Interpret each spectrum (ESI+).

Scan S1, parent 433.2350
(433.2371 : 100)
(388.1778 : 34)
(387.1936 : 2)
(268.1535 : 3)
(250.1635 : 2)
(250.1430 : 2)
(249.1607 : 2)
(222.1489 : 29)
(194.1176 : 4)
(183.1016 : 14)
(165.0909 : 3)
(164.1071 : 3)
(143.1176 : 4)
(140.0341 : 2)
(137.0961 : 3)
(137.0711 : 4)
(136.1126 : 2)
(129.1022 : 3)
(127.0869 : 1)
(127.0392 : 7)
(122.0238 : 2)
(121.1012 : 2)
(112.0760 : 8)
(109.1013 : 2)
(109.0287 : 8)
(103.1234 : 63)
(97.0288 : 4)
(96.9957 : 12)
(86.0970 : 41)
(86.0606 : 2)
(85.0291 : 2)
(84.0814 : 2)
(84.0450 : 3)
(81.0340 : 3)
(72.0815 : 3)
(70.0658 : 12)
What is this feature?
Losses from the precursor: C2H7N to 388.1778. Fragments with one fitting formula: 164.1071 C10H14NO+, 137.0711 C7H9N2O+, 127.0392 C6H7O3+, 112.0760 C6H10NO+, 109.0287 C6H5O2+, 103.1234 C5H15N2+, 97.0288 C5H5O2+, 86.0970 C5H12N+, 70.0658 C4H8N+. Commonly read as 86.0970 (leucine or isoleucine immonium), 70.0658 (proline immonium), though other structures fit. Formula: undetermined. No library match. Elutes at 7.6 min.

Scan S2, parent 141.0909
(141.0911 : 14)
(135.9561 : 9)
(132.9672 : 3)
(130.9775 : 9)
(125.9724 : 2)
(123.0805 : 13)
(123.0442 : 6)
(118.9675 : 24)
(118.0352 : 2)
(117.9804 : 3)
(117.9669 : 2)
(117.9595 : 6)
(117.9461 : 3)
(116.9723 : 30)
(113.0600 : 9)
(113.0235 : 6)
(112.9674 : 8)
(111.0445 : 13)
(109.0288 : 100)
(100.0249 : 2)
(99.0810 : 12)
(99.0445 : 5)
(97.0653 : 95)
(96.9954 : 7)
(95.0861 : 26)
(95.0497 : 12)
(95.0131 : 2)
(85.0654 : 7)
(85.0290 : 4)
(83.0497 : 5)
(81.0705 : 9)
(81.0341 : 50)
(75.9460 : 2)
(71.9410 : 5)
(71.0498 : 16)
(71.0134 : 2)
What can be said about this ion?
The ion is C8H13O2+. Elutes at 7.7 min.
Assigned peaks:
- 71.0498 = C4H7O+ (C4H6O lost)
- 81.0341 = C5H5O+ (C3H8O lost)
- 81.0705 = C6H9+ (C2H4O2 lost)
- 83.0497 = C5H7O+ (C3H6O lost)
- 85.0654 = C5H9O+ (C3H4O lost)
- 95.0497 = C6H7O+ (C2H6O lost)
- 95.0861 = C7H11+ (CH2O2 lost)
- 97.0653 = C6H9O+ (C2H4O lost)
- 99.0445 = C5H7O2+ (C3H6 lost)
- 99.0810 = C6H11O+ (C2H2O lost)
- 111.0445 = C6H7O2+ (C2H6 lost)
- 113.0600 = C6H9O2+ (C2H4 lost)
- 123.0805 = C8H11O+ (H2O lost)
- 141.0911 = C8H13O2+ precursor

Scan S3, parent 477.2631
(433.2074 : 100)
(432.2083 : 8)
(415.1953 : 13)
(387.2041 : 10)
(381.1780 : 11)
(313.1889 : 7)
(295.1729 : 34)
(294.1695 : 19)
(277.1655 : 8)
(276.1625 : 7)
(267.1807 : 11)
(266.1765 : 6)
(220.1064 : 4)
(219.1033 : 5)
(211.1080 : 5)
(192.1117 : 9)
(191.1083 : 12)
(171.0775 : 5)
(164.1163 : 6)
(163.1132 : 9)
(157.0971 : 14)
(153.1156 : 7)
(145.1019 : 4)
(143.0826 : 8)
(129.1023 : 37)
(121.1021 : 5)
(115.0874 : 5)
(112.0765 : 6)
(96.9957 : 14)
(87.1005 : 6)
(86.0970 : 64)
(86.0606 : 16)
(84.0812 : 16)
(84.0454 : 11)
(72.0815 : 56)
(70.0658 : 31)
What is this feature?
Fragments with one fitting formula: 171.0775 C7H11N2O3+, 129.1023 C6H13N2O+, 115.0874 C5H11N2O+, 112.0765 C6H10NO+, 86.0970 C5H12N+, 86.0606 C4H8NO+, 84.0812 C5H10N+, 72.0815 C4H10N+, 70.0658 C4H8N+. Commonly read as 86.0970 (leucine or isoleucine immonium), 84.0812 (lysine or pipecolate immonium), 70.0658 (proline immonium), though other structures fit. Formula: undetermined. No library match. Elutes at 7.6 min.

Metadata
Organism listed for the study: Streptomyces
Acquired on: Q Exactive
Dataset: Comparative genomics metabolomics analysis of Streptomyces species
